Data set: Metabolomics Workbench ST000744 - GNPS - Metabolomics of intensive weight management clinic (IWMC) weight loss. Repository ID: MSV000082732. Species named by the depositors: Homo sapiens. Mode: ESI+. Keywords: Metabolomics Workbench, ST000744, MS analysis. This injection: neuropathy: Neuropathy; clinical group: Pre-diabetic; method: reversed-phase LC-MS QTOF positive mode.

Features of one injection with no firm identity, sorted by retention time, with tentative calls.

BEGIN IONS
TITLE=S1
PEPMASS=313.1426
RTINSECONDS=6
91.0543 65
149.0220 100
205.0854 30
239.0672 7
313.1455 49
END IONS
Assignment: Ion formula probably C19H21O4+. This spectrum alone may not be enough to confirm it.

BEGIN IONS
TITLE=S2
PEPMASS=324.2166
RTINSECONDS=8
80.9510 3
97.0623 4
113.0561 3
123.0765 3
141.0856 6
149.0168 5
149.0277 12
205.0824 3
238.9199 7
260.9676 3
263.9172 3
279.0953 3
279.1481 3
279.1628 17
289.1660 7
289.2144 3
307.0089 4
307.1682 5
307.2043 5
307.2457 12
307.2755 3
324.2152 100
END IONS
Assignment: Ion formula probably C18H30NO4+. This spectrum alone may not be enough to confirm it.

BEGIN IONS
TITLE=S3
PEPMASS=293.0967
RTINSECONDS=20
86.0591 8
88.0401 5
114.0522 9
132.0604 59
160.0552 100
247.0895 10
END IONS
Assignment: Reads as inorganic or metal-containing ion. This scan alone may not settle the call.
